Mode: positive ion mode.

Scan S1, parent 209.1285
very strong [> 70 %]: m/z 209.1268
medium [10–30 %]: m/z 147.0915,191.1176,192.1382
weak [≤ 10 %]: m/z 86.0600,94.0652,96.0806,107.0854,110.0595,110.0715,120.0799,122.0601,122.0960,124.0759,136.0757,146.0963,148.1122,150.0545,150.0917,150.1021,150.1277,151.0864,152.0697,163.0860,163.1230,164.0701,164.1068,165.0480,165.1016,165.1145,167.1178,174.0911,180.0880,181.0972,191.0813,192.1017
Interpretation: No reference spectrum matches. Formula: undetermined. Losses from the precursor: NH3 to 192.1017, H2O to 191.1176, H2O + NH3 to 174.0911, CH3NO to 164.1068. Low-mass fragments fit 164.1068 C10H14NO+, 163.1230 C10H15N2+, 150.1277 C10H16N+, 150.0917 C9H12NO+, 148.1122 C10H14N+, 147.0915 C9H11N2+, 146.0963 C10H12N+, 136.0757 C8H10NO+, 124.0759 C7H10NO+, 122.0960 C8H12N+, 122.0601 C7H8NO+, 96.0806 C6H10N+. It comes off at 1.0 min.

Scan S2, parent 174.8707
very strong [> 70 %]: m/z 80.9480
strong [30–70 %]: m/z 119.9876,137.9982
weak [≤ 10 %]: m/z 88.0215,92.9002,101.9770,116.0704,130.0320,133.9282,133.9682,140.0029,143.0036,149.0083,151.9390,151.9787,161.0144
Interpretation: Reads as inorganic or metal-containing ion. It comes off at 0.7 min.

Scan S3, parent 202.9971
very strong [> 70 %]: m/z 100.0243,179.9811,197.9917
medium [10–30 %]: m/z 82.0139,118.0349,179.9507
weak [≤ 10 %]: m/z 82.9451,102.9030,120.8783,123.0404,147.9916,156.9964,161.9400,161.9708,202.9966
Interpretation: Reads as magnesium adduct ion (MgC4H7N2O4S+). It comes off at 0.7 min.

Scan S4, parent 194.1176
very strong [> 70 %]: m/z 194.1166 [precursor]
medium [10–30 %]: m/z 135.0440 [C8H7O2+ (loss of C3H9N)],176.1067 [C11H14NO+ (loss of H2O)]
weak [≤ 10 %]: m/z 95.0604,100.0387,107.0485 [C7H7O+ (loss of C4H9NO)],123.0629,124.0749,131.0597,132.0799,134.0965,136.0751,137.0827,138.0652,146.0966 [C10H12N+ (loss of CH4O2)],148.0756 [C9H10NO+ (loss of C2H6O)],148.1119 [C10H14N+ (loss of CH2O2)],149.0708,149.1072,156.0763,158.0955 [C11H12N+ (loss of 2 H2O)],166.0970,176.0692,176.0828 [C11H12O2+•],177.1009,181.0715
Interpretation: C11H16NO2+; most likely C11H15NO2 as [M+H]+. No structure assigned. It comes off at 1.0 min.

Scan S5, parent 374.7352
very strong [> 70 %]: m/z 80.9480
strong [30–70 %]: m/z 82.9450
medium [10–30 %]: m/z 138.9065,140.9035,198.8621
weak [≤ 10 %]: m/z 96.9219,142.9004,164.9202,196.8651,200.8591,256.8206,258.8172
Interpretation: Reads as inorganic or metal-containing ion. It comes off at 0.7 min.

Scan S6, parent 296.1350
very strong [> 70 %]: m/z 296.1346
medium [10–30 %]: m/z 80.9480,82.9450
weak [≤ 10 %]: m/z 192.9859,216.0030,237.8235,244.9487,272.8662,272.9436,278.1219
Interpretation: Ion formula probably C11H22NO8+. A better scan would help confirm this. It comes off at 0.7 min.

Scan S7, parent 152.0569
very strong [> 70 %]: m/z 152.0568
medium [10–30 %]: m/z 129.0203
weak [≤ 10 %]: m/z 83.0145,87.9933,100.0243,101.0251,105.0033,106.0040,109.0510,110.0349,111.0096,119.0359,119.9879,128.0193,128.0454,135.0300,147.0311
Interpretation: Ion formula C5H6N5O+; adduct and structure open. It comes off at 0.8 min.

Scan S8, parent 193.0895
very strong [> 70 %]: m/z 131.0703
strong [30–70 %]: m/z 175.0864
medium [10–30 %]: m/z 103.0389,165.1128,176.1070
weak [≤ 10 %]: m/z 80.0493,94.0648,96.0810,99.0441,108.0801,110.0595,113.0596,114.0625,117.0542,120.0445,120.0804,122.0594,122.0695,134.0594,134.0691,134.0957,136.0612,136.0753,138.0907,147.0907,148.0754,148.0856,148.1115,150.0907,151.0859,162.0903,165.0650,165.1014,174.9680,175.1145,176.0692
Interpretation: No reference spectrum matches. Formula: undetermined. Low-mass fragments fit 131.0703 C6H11O3+, 103.0389 C4H7O3+. It comes off at 0.9 min.

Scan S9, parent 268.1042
very strong [> 70 %]: m/z 136.0618 [C5H6N5+ protonated adenine]
medium [10–30 %]: m/z 268.1032 [precursor]
weak [≤ 10 %]: m/z 152.0569 [C5H6N5O+ (loss of C5H8O3)],209.1279,250.1441
Interpretation: Likely Adenosine, Nc1ncnc2c1ncn2C1OC(CO)C(O)C1O (C10H13N5O4, [M+H]+). It comes off at 1.2 min.
Possible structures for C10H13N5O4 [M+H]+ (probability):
  Adenosine, Nc1ncnc2c1ncn2C1OC(CO)C(O)C1O 0.81
  other 0.19

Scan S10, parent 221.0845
very strong [> 70 %]: m/z 159.0652 [C7H11O4+ (loss of C2H6S)]
medium [10–30 %]: m/z 101.0233 [C4H5O3+ (loss of C5H12OS)],119.0339 [C4H7O4+ (loss of C5H10S)]
weak [≤ 10 %]: m/z 87.0084,100.0249,117.0545 [C5H9O3+ (loss of C4H8OS)],131.0338,150.0775,162.0774,162.0906,174.9375,175.0866,176.1066,177.1017,179.9813,190.0602,197.9914,203.0803,203.1173,204.0865,204.1019
Interpretation: Ion formula probably C9H17O4S+. It comes off at 1.0 min.
Possible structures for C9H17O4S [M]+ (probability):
  COC(=O)CC(=O)OCCC[S+](C)C (in silico) 0.10
  C[S+](C)CCCOC(=O)CCC(=O)O (in silico) 0.03
  other 0.87

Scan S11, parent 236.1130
very strong [> 70 %]: m/z 159.0653 [C7H11O4+ (loss of C2H7NO2)]
medium [10–30 %]: m/z 218.1178
weak [≤ 10 %]: m/z 97.0285,98.9699,99.0447,100.0761,108.0808,117.0537,129.0478,130.8985,148.8396,149.0596,163.0868,174.1274,176.1072,177.1025,178.0858,190.1221,191.1172,194.9248,200.1069,218.0950,218.1543,219.0771,219.1123
Interpretation: Likely triacetin, CC(=O)OCC(COC(C)=O)OC(C)=O (C9H14O6, [M+NH4]+). It comes off at 1.3 min.
Possible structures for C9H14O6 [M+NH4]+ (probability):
  triacetin, CC(=O)OCC(COC(C)=O)OC(C)=O 0.79
  1,1-diacetyloxypropan-2-yl acetate, CC(=O)OC(C)C(OC(C)=O)OC(C)=O 0.04
  other 0.17

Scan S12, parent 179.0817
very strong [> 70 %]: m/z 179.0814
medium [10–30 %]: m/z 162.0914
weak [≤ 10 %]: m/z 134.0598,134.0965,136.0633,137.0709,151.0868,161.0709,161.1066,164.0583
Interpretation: Ion formula probably C9H11N2O2+. It comes off at 1.2 min.

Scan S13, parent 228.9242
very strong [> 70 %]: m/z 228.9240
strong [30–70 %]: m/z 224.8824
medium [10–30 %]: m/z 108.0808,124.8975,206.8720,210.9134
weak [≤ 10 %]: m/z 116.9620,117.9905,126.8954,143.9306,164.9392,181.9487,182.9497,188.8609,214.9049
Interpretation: Reads as inorganic or metal-containing ion. It comes off at 0.7 min.

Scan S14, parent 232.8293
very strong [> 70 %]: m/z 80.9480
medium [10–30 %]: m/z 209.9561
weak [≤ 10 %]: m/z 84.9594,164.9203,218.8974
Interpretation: Reads as inorganic or metal-containing ion. It comes off at 0.7 min.

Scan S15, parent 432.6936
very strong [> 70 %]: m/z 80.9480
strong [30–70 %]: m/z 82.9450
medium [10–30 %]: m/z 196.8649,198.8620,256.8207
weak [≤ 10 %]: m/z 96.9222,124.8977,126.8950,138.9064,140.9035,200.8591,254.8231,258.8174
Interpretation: Reads as inorganic or metal-containing ion. It comes off at 0.7 min.

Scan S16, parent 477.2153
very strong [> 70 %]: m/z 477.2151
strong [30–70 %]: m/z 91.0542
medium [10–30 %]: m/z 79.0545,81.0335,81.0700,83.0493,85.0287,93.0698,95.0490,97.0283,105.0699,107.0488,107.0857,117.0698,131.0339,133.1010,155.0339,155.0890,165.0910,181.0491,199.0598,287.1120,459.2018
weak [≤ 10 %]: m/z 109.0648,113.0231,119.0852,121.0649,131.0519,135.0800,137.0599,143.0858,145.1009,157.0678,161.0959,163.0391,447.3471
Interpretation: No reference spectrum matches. Ranked ion formulas (unconfirmed): C22H37O9S+ 0.30. Low-mass fragments fit 165.0910 C10H13O2+, 155.0339 C7H7O4+, 143.0858 C11H11+, 137.0599 C8H9O2+, 135.0800 C9H11O+, 131.0339 C5H7O4+, 121.0649 C8H9O+, 119.0852 C9H11+, 117.0698 C9H9+, 113.0231 C5H5O3+, 109.0648 C7H9O+, 107.0857 C8H11+, 107.0488 C7H7O+, 105.0699 C8H9+, 97.0283 C5H5O2+, 95.0490 C6H7O+, 93.0698 C7H9+, 91.0542 C7H7+, 85.0287 C4H5O2+, 83.0493 C5H7O+, 81.0700 C6H9+, 81.0335 C5H5O+, 79.0545 C6H7+. It comes off at 0.9 min.

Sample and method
Source given for the study: environmental samples
Acquired on: Q Exactive
Preparation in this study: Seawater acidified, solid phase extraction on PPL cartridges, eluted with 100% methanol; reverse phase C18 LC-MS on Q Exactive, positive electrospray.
Extract: solid phase extraction (PPL), methanol
Material: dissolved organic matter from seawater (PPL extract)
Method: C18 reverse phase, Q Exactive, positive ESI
Title: Lab ETNP 2017 and 2018
